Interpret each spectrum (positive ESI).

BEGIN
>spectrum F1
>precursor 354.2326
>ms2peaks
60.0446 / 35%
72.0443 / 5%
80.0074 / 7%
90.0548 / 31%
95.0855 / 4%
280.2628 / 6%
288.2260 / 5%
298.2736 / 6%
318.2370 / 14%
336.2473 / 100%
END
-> Fragments with one fitting formula: 90.0548 C3H8NO2+, 60.0446 C2H6NO+. RT 814 s.

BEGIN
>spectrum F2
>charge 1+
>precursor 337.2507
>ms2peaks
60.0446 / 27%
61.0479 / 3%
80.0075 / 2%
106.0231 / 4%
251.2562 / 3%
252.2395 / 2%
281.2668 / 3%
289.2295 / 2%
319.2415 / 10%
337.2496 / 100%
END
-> Neutral losses: H2O to 319.2415. Fragments with one fitting formula: 60.0446 C2H6NO+. RT 822 s.

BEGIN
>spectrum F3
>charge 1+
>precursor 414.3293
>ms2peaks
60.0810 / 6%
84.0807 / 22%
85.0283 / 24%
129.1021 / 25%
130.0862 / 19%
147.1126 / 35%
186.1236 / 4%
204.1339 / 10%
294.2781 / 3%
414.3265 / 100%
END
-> Fragments with one fitting formula: 147.1126 C6H15N2O2+, 130.0862 C6H12NO2+, 129.1021 C6H13N2O+, 85.0283 C4H5O2+, 84.0807 C5H10N+, 60.0810 C3H10N+. Commonly read as 85.0283 (the acylcarnitine marker), 84.0807 (lysine or pipecolate immonium), though other structures fit. RT 808 s.

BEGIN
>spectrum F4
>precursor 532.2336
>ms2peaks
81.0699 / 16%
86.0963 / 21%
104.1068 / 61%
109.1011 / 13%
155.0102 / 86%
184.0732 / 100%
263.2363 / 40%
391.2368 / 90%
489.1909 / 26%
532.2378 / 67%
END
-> Fragments with one fitting formula: 109.1011 C8H13+, 104.1068 C5H14NO+, 86.0963 C5H12N+, 81.0699 C6H9+. Commonly read as 104.1068 (choline), though other structures fit. RT 823 s.

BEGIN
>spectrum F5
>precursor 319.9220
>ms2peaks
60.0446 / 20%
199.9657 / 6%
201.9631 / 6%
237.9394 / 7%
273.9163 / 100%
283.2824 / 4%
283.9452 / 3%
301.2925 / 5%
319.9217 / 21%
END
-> Neutral losses: CH2O2 to 273.9163. Fragments with one fitting formula: 60.0446 C2H6NO+. RT 815 s.

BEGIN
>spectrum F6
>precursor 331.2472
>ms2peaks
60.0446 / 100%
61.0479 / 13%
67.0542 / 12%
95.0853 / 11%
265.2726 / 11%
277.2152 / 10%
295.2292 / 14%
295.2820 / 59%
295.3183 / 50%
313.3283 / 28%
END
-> The ion is C18H35O5+. Another ion of the same compound would help confirm this. Some main peaks are unassigned, so the spectrum may be mixed. RT 810 s.

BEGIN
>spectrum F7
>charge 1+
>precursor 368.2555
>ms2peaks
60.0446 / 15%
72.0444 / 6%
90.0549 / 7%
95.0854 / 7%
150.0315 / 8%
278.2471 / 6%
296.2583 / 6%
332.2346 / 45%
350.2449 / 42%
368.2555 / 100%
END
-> Neutral losses: H2O to 350.2449, 2 H2O to 332.2346. Fragments with one fitting formula: 95.0854 C7H11+, 90.0549 C3H8NO2+, 72.0444 C3H6NO+, 60.0446 C2H6NO+. Formula candidates: C17H39NO5P+ (score 0.21, explains 91%); C22H35NNaO2+ (score 0.11, explains 97%). RT 806 s.

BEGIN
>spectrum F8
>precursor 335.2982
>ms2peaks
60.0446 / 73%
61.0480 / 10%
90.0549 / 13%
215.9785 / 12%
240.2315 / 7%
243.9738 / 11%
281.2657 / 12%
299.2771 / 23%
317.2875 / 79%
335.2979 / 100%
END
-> Neutral losses: H2O to 317.2875, 2 H2O to 299.2771, 3 H2O to 281.2657. Fragments with one fitting formula: 90.0549 C3H8NO2+, 60.0446 C2H6NO+. RT 808 s.

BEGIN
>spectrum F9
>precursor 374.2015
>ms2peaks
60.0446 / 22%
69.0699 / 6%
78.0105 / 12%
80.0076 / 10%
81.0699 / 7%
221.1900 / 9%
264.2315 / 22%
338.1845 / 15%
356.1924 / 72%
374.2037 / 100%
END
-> Neutral losses: H2O to 356.1924. Fragments with one fitting formula: 81.0699 C6H9+, 69.0699 C5H9+, 60.0446 C2H6NO+. RT 808 s.

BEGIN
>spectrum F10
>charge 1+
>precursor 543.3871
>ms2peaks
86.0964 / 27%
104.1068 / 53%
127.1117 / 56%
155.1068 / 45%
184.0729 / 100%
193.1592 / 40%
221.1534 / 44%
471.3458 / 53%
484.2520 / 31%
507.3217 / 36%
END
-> Fragments with one fitting formula: 155.1068 C9H15O2+, 127.1117 C8H15O+, 104.1068 C5H14NO+, 86.0964 C5H12N+. Commonly read as 104.1068 (choline), though other structures fit. RT 815 s.

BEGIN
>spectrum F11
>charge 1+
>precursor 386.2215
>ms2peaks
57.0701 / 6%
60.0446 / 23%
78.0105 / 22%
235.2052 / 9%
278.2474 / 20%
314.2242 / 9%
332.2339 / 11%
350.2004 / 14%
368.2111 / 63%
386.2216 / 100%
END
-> Neutral losses: H2O to 368.2111, 2 H2O to 350.2004. Fragments with one fitting formula: 60.0446 C2H6NO+, 57.0701 C4H9+. Formula candidates: C19H38ClKNO2+ (score 0.10, explains 100%). RT 811 s.

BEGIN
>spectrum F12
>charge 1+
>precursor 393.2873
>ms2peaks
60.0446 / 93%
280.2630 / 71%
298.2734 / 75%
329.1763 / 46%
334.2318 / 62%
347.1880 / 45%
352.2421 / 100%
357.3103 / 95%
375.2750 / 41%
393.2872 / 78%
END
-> Neutral losses: HCl to 357.3103. Fragments with one fitting formula: 60.0446 C2H6NO+. RT 811 s.

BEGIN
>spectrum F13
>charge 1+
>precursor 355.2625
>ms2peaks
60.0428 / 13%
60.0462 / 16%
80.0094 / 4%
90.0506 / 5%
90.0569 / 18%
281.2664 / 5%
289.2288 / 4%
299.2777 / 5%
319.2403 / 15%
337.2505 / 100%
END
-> Ion C24H35O2+, likely [M+H]+ of C24H34O2; structure open. RT 815 s.

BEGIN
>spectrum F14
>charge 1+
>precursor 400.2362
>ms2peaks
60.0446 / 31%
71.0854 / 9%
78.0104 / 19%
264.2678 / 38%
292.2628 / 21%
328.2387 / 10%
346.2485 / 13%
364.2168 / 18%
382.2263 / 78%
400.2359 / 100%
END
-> Neutral losses: H2O to 382.2263. Fragments with one fitting formula: 71.0854 C5H11+, 60.0446 C2H6NO+. RT 818 s.

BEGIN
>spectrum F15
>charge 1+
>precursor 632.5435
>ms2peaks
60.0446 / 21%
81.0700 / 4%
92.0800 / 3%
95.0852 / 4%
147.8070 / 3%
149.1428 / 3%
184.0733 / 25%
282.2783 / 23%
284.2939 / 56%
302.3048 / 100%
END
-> Formula candidates: C36H74NO7+ (score 0.80, explains 69%). If C36H74NO7+: main product ions: 302.3048 C18H40NO2+, 284.2939 C18H38NO+, 282.2783 C18H36NO+. RT 819 s.

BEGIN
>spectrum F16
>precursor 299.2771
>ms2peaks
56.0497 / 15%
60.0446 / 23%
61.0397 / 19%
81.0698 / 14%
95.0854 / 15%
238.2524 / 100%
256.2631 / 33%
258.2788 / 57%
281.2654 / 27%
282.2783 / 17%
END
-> Best ion formula, uncertain: C18H36NO2+. The selected precursor is its M+1 isotope peak. RT 820 s.

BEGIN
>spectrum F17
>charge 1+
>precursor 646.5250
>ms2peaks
60.0446 / 17% [C2H6NO+]
72.0443 / 11% [C3H6NO+]
92.0808 / 3%
184.0735 / 8%
280.2623 / 10% [C18H34NO+]
298.2734 / 19% [C18H36NO2+]
316.2840 / 100% [C18H38NO3+]
END
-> Ion C36H72NO8+, likely [M+H]+ of C36H71NO8; structure open. RT 814 s.

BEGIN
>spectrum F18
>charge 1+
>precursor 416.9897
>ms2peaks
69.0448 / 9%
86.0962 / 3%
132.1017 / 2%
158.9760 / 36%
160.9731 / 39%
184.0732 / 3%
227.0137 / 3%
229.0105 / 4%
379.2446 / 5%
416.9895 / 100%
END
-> Fragments with one fitting formula: 132.1017 C6H14NO2+, 86.0962 C5H12N+, 69.0448 C3H5N2+. RT 811 s.

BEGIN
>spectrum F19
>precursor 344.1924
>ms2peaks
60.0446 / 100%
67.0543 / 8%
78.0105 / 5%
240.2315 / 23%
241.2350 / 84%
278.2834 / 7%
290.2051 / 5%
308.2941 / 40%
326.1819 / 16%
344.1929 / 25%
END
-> Best ion formula, uncertain: C16H34Cl2NO2+. The selected precursor is its M+2 isotope peak. RT 815 s.

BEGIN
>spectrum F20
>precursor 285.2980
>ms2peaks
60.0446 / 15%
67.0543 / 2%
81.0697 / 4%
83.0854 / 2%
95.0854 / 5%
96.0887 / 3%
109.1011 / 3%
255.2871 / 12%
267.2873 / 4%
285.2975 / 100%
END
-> Neutral losses: H2O to 267.2873, CH2O to 255.2871. Fragments with one fitting formula: 83.0854 C6H11+, 81.0697 C6H9+, 67.0543 C5H7+, 60.0446 C2H6NO+. RT 820 s.

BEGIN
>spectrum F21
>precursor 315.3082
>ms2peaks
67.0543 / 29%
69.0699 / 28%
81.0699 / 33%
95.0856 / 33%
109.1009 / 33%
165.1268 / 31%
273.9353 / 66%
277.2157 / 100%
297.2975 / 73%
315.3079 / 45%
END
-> Neutral losses: H2O to 297.2975. Fragments with one fitting formula: 109.1009 C8H13+, 95.0856 C7H11+, 81.0699 C6H9+, 69.0699 C5H9+, 67.0543 C5H7+. RT 824 s.

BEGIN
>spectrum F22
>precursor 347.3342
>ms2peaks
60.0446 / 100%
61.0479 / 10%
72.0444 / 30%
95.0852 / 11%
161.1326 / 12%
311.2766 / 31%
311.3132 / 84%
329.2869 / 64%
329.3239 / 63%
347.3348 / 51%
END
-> Neutral losses: H2O to 329.3239, 2 H2O to 311.3132. Fragments with one fitting formula: 95.0852 C7H11+, 72.0444 C3H6NO+, 60.0446 C2H6NO+. RT 809 s.

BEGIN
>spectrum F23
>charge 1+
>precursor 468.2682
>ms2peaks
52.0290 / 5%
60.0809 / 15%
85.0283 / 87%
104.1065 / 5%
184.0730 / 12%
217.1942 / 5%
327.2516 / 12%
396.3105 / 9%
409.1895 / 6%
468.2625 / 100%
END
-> Fragments with one fitting formula: 104.1065 C5H14NO+, 85.0283 C4H5O2+, 60.0809 C3H10N+. Commonly read as 85.0283 (the acylcarnitine marker), though other structures fit. RT 819 s.

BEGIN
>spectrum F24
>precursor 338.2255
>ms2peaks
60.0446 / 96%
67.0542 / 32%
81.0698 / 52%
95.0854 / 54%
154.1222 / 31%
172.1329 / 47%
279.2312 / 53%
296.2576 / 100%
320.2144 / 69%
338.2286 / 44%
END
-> Neutral losses: H2O to 320.2144. Fragments with one fitting formula: 154.1222 C9H16NO+, 95.0854 C7H11+, 81.0698 C6H9+, 67.0542 C5H7+, 60.0446 C2H6NO+. RT 807 s.

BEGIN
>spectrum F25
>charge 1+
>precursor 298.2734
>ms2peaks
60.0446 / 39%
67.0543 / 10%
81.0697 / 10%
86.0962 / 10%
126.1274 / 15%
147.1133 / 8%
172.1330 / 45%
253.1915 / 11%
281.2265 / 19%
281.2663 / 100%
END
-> Ion C18H36NO2+, likely [M+H]+ of C18H35NO2; structure open. Some main peaks are unassigned, so the spectrum may be mixed. RT 808 s.

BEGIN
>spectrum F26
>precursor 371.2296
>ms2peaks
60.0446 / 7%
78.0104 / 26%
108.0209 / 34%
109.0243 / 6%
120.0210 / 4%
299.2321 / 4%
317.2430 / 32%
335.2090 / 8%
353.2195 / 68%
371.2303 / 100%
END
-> The ion is C18H38Cl2NO2+. The selected precursor is its M+1 isotope peak. RT 821 s.

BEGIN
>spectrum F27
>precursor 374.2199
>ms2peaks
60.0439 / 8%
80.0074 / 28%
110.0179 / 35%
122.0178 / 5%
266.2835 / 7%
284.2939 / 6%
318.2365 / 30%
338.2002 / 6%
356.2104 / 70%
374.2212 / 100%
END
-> Neutral losses: H2O to 356.2104. Fragments with one fitting formula: 60.0439 C2H6NO+. RT 821 s.

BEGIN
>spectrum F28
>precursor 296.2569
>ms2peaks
57.0701 / 9% [C4H9+]
71.0856 / 10% [C5H11+]
81.0698 / 5% [C6H9+]
95.0854 / 6% [C7H11+]
248.2369 / 9% [C17H30N+ loss of CH4O2]
256.0022 / 16%
267.0208 / 7%
278.2185 / 5%
278.2475 / 13% [C18H32NO+ loss of H2O]
296.2579 / 100% [precursor]
END
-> Best ion formula, uncertain: C18H34NO2+. RT 807 s.

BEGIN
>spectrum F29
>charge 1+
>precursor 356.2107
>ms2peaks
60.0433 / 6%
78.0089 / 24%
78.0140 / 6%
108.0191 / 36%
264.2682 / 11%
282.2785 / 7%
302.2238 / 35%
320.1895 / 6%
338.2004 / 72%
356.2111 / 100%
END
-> Neutral losses: H2O to 338.2004. Fragments with one fitting formula: 108.0191 C4H2N3O+. RT 817 s.

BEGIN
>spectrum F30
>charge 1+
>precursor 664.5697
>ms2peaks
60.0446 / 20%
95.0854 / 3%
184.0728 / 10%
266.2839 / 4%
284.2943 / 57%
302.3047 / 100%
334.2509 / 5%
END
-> Formula candidates: C37H78NO8+ (score 0.51, explains 81%). If C37H78NO8+: fragment formulas: 302.3047 C18H40NO2+, 284.2943 C18H38NO+, 266.2839 C18H36N+. RT 820 s.

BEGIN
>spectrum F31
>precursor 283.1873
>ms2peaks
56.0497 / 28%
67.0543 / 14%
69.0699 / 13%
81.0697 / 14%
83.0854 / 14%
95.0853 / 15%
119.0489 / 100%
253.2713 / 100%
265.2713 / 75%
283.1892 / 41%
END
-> Fragments with one fitting formula: 83.0854 C6H11+, 81.0697 C6H9+, 69.0699 C5H9+, 67.0543 C5H7+, 56.0497 C3H6N+. RT 816 s.

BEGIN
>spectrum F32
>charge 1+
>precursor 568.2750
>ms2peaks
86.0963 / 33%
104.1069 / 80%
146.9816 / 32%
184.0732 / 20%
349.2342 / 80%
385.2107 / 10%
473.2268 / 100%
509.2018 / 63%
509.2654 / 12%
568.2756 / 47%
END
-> Neutral losses: C3H9N to 509.2018. Fragments with one fitting formula: 104.1069 C5H14NO+, 86.0963 C5H12N+. Commonly read as 104.1069 (choline), though other structures fit. RT 814 s.

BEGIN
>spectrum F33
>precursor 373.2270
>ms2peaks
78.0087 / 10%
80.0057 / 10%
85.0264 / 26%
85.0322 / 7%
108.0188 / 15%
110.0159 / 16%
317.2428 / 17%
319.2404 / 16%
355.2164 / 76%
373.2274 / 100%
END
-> Best ion formula, uncertain: C25H29N2O+. RT 821 s.

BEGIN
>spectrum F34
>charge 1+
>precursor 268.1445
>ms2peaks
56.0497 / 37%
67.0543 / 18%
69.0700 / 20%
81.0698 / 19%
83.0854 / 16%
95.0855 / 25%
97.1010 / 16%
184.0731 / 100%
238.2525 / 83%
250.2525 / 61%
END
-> Fragments with one fitting formula: 97.1010 C7H13+, 95.0855 C7H11+, 83.0854 C6H11+, 81.0698 C6H9+, 69.0700 C5H9+, 67.0543 C5H7+, 56.0497 C3H6N+. RT 811 s.

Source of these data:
Species: Homo sapiens
Sample: method: LC-MS/MS positive, data-dependent MS2 setting IE2; material: vaginal fluid
Project: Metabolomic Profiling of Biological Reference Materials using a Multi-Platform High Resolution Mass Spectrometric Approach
Tags: Metabolomics, Biofluid
